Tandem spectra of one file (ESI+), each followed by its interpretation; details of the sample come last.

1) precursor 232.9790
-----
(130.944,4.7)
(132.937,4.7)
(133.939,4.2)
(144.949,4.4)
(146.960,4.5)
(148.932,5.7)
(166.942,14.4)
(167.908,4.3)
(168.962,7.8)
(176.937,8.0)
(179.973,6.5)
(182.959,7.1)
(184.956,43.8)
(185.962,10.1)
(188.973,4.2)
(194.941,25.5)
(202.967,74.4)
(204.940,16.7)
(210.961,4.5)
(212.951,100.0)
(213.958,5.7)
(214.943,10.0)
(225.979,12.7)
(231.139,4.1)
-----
Likely inorganic or metal-containing ion. Observed at 1.5 min.

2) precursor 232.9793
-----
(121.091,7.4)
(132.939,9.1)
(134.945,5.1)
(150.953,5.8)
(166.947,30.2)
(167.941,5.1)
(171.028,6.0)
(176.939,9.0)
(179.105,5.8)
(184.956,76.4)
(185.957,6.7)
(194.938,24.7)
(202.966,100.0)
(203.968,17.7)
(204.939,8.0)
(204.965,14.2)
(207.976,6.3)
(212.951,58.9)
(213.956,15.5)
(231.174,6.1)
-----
Likely inorganic or metal-containing ion. Observed at 0.5 min.

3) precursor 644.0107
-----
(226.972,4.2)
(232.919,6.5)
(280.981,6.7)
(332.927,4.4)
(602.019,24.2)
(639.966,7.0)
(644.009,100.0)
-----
Likely inorganic or metal-containing ion. Observed at 1.1 min.

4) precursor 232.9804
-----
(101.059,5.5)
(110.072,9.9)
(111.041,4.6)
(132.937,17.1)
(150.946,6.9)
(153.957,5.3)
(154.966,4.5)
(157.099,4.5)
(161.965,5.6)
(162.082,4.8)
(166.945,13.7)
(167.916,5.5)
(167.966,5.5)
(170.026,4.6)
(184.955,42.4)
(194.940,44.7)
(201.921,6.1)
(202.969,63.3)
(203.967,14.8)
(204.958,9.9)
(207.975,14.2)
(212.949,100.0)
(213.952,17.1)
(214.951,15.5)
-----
Likely inorganic or metal-containing ion. Observed at 1.0 min.

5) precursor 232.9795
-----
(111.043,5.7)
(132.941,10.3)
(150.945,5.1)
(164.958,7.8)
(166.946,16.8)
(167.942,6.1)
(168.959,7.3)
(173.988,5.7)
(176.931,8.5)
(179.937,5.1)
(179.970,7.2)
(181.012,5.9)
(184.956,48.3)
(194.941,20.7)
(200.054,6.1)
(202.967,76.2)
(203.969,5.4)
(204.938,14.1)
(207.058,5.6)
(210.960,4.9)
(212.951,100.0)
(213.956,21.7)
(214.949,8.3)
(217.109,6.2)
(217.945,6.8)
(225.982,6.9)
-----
Likely inorganic or metal-containing ion. Observed at 3.6 min.

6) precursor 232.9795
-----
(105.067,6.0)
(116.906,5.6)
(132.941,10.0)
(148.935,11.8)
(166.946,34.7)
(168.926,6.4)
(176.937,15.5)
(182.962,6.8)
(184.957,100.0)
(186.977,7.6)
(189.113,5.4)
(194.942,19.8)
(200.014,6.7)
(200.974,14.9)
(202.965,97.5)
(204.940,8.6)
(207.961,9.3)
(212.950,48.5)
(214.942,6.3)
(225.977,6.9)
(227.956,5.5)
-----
Likely inorganic or metal-containing ion. Observed at 2.5 min.

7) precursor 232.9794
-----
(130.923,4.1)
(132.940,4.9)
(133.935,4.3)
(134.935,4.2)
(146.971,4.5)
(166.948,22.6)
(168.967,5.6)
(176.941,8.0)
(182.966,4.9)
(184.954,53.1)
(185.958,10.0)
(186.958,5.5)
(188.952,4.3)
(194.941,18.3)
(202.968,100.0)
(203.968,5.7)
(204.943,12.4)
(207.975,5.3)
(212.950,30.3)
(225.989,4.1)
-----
Likely inorganic or metal-containing ion. Observed at 3.7 min.

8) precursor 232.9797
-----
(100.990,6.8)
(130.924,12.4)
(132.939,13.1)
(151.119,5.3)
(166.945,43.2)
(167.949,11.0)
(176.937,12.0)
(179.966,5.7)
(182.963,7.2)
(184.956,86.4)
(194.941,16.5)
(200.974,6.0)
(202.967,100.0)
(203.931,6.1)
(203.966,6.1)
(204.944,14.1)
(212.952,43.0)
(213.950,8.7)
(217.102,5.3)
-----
Likely inorganic or metal-containing ion. Observed at 3.7 min.

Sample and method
Mass spectrometer: maXis
This injection: run type: blank
Title: C.acnes and S.aureus BHI coculture
